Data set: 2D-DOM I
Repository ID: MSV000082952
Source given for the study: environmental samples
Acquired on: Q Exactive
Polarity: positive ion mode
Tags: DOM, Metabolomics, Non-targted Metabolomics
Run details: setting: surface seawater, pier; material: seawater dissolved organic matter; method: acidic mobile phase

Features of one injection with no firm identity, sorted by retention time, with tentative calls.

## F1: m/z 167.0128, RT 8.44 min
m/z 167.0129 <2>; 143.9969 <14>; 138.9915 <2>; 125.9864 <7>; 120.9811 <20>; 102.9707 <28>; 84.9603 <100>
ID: Likely inorganic or metal-containing ion. (p = 0.80)

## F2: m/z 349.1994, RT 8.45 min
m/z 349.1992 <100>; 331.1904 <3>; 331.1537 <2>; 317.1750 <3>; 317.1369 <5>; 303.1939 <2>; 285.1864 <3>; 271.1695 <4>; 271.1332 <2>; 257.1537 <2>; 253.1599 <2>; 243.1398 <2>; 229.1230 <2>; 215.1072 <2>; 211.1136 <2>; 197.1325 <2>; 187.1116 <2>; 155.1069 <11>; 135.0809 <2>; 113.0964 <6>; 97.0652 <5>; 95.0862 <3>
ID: Neutral losses: H2O to 331.1904, CH4O to 317.1750, CH2O2 to 303.1939. Small ions: 155.1069 C9H15O2+, 135.0809 C9H11O+, 113.0964 C7H13O+, 97.0652 C6H9O+, 95.0862 C7H11+.

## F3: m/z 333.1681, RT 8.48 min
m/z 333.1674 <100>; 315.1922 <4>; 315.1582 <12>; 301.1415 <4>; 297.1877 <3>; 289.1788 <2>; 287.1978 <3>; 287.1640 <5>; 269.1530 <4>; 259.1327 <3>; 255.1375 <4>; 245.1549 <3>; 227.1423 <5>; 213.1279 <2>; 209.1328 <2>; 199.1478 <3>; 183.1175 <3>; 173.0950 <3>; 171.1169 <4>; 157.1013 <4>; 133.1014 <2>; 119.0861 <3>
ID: Neutral losses: H2O to 315.1582, CH2O2 to 287.1640, CH2O2 + H2O to 269.1530, C6H10O5 to 171.1169. Small ions: 171.1169 C13H15+, 157.1013 C12H13+, 133.1014 C10H13+, 119.0861 C9H11+.

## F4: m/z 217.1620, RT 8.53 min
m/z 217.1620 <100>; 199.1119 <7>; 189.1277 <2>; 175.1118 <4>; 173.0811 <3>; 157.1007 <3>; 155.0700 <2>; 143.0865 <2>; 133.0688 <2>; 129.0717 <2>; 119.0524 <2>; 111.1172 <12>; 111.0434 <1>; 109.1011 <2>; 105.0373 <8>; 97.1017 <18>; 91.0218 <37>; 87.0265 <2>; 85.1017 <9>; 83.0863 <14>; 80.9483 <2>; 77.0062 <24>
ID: Ion C12H25OS+, likely [M+H]+ of C12H24OS; structure open. This scan alone may not settle the call. (p = 0.91).
Peak assignments: m/z 217.1620 C12H25OS+ precursor | m/z 133.0688 C6H13OS+ | m/z 119.0524 C5H11OS+ | m/z 111.1172 C8H15+ | m/z 109.1011 C8H13+ | m/z 105.0373 C4H9OS+ | m/z 97.1017 C7H13+ | m/z 91.0218 C3H7OS+ | m/z 87.0265 C4H7S+ | m/z 85.1017 C6H13+ | m/z 83.0863 C6H11+ | m/z 77.0062 C2H5OS+

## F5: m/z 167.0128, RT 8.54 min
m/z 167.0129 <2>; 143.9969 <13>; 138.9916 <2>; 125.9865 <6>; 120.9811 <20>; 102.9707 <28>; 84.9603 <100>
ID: Likely inorganic or metal-containing ion. (p = 0.80)

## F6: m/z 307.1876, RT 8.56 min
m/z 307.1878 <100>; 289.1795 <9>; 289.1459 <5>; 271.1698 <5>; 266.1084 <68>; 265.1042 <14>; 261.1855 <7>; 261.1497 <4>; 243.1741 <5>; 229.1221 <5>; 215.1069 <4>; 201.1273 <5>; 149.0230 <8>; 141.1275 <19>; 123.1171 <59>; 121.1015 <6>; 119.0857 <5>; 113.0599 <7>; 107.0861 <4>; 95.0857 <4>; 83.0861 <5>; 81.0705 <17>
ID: Ion formula C16H28NaO4+; adduct and structure open. Another ion of the same compound would help confirm this.

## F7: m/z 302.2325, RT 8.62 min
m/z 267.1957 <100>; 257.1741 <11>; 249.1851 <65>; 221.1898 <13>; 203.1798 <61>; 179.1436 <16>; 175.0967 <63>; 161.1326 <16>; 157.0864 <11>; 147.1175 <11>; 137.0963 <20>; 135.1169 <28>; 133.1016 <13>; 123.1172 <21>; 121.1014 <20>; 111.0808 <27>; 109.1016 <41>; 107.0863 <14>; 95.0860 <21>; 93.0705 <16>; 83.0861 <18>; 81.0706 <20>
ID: Ion C16H32NO4+, likely [M+NH4]+ of C16H28O4; structure open. (p = 0.88).
Peak assignments: m/z 267.1957 C16H27O3+ | m/z 249.1851 C16H25O2+ | m/z 221.1898 C15H25O+ | m/z 203.1798 C15H23+ | m/z 175.0967 C8H15O4+ | m/z 161.1326 C12H17+ | m/z 157.0864 C8H13O3+ | m/z 147.1175 C11H15+ | m/z 137.0963 C9H13O+ | m/z 135.1169 C10H15+ | m/z 133.1016 C10H13+ | m/z 123.1172 C9H15+ | m/z 121.1014 C9H13+ | m/z 111.0808 C7H11O+ | m/z 109.1016 C8H13+ | m/z 107.0863 C8H11+ | m/z 95.0860 C7H11+ | m/z 93.0705 C7H9+ | m/z 83.0861 C6H11+ | m/z 81.0706 C6H9+

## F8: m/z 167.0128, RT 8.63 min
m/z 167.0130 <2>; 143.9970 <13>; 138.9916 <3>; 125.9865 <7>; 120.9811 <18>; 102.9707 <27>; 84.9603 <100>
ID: Likely inorganic or metal-containing ion. (p = 0.80)

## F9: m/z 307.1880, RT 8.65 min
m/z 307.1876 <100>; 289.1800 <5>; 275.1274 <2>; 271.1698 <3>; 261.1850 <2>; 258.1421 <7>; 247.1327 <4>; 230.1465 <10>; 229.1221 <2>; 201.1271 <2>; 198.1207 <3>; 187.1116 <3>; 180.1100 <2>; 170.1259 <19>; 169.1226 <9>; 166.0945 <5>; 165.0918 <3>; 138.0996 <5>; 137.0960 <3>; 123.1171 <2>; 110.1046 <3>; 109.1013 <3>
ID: Ion formula C16H28NaO4+; adduct and structure open. Another ion of the same compound would help confirm this.

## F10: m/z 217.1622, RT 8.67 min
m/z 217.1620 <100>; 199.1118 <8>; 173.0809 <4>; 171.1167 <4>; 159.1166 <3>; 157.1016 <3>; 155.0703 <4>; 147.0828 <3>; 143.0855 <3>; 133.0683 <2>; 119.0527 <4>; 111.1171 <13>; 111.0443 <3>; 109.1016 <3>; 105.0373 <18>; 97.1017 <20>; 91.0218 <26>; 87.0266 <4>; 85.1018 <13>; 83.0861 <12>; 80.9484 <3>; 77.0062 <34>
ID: Ion C12H25OS+, likely [M+H]+ of C12H24OS; structure open. This scan alone may not settle the call. (p = 0.85).
Peak assignments: m/z 217.1620 C12H25OS+ precursor | m/z 133.0683 C6H13OS+ | m/z 119.0527 C5H11OS+ | m/z 111.1171 C8H15+ | m/z 109.1016 C8H13+ | m/z 105.0373 C4H9OS+ | m/z 97.1017 C7H13+ | m/z 91.0218 C3H7OS+ | m/z 87.0266 C4H7S+ | m/z 85.1018 C6H13+ | m/z 83.0861 C6H11+ | m/z 77.0062 C2H5OS+

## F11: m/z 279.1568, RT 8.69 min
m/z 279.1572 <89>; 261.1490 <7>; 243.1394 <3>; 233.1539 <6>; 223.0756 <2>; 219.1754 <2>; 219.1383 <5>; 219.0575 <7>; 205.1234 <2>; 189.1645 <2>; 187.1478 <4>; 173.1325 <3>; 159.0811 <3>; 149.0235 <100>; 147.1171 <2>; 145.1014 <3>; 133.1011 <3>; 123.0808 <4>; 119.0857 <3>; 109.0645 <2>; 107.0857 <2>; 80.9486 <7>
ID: Ion formula C14H24NaO4+; adduct and structure open. Another ion of the same compound would help confirm this.

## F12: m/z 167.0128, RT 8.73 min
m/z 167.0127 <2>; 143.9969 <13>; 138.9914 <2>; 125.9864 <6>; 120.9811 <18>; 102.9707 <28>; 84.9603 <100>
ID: Likely inorganic or metal-containing ion. (p = 0.80)

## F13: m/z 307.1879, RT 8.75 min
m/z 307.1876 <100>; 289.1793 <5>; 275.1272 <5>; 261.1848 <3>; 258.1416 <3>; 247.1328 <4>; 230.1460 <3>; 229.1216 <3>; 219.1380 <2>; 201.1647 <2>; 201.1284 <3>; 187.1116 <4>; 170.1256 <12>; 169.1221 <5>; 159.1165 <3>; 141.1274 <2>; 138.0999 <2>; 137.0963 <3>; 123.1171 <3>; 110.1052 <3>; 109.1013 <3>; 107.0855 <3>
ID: Neutral losses: H2O to 289.1793. Small ions: 141.1274 C9H17O+, 137.0963 C9H13O+, 123.1171 C9H15+, 109.1013 C8H13+, 107.0855 C8H11+.

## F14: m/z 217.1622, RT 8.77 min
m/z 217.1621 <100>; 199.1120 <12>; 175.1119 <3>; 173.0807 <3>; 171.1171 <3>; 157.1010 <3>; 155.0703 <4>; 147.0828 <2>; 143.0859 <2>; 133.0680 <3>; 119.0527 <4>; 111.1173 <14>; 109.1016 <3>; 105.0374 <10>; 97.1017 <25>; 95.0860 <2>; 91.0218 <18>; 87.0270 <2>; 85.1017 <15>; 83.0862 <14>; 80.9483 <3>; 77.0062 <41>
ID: Ion C12H25OS+, likely [M+H]+ of C12H24OS; structure open. This scan alone may not settle the call. (p = 0.84).
Peak assignments: m/z 217.1621 C12H25OS+ precursor | m/z 133.0680 C6H13OS+ | m/z 119.0527 C5H11OS+ | m/z 111.1173 C8H15+ | m/z 109.1016 C8H13+ | m/z 105.0374 C4H9OS+ | m/z 97.1017 C7H13+ | m/z 95.0860 C7H11+ | m/z 91.0218 C3H7OS+ | m/z 87.0270 C4H7S+ | m/z 85.1017 C6H13+ | m/z 83.0862 C6H11+ | m/z 77.0062 C2H5OS+

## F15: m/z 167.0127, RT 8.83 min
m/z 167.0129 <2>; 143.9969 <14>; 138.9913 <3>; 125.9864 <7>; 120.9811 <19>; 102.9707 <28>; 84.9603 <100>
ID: Likely inorganic or metal-containing ion. (p = 0.80)

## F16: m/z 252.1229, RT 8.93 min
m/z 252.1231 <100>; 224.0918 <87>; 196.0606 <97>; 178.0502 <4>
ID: Likely CCOC(=O)c1cc(C(=O)OCC)c(C)nc1C (C13H17NO4, [M+H]+). Class: Pyridines and derivatives. (p = 0.73).
Candidates for C13H17NO4 [M+H]+, with the chance of each: CCOC(=O)c1cc(C(=O)OCC)c(C)nc1C (0.73) | diethyl 2-ethylpyridine-3,5-dicarboxylate, CCOC(=O)c1cnc(CC)c(C(=O)OCC)c1 (0.08) | other (0.19)
Peak assignments: m/z 252.1231 C13H18NO4+ precursor | m/z 224.0918 C11H14NO4+ | m/z 196.0606 C9H10NO4+

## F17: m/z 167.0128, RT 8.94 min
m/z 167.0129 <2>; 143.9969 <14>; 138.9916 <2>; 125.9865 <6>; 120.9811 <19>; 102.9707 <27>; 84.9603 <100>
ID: Likely inorganic or metal-containing ion. (p = 0.80)

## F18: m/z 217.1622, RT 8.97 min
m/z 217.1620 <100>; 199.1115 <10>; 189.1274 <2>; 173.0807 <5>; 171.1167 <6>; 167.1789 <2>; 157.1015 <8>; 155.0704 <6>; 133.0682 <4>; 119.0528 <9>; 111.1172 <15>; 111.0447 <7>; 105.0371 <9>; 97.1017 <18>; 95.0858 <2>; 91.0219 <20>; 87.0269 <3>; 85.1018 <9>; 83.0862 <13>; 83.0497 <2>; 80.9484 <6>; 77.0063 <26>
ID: Ion C12H25OS+, likely [M+H]+ of C12H24OS; structure open. This scan alone may not settle the call. (p = 0.85).
Peak assignments: m/z 217.1620 C12H25OS+ precursor | m/z 167.1789 C12H23+ | m/z 133.0682 C6H13OS+ | m/z 119.0528 C5H11OS+ | m/z 111.1172 C8H15+ | m/z 105.0371 C4H9OS+ | m/z 97.1017 C7H13+ | m/z 95.0858 C7H11+ | m/z 91.0219 C3H7OS+ | m/z 87.0269 C4H7S+ | m/z 85.1018 C6H13+ | m/z 83.0862 C6H11+ | m/z 83.0497 C5H7O+ | m/z 77.0063 C2H5OS+

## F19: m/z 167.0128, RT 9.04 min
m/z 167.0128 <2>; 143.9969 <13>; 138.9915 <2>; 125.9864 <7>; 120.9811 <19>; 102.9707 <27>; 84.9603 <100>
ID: Likely inorganic or metal-containing ion. (p = 0.80)

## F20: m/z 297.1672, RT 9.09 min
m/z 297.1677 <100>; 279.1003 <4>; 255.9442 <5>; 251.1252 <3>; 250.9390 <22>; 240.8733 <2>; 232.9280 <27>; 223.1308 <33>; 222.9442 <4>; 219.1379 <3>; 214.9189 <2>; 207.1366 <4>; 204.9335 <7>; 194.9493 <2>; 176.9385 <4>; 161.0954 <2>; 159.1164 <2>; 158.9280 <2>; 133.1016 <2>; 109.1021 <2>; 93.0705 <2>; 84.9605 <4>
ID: Ion formula C14H26NaO5+; adduct and structure open. Another ion of the same compound would help confirm this.

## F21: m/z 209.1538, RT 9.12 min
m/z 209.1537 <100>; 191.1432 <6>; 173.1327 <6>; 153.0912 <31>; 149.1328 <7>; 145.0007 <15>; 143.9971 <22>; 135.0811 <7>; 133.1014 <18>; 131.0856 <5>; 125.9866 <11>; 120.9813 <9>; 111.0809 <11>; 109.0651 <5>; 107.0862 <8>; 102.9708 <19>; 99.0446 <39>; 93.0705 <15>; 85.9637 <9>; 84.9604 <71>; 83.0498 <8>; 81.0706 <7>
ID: Ion C13H21O2+, likely [M+H]+ of C13H20O2; structure open.

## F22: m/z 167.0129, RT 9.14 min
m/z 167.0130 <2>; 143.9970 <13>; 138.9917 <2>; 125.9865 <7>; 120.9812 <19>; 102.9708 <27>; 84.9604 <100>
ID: Likely inorganic or metal-containing ion. (p = 0.80)
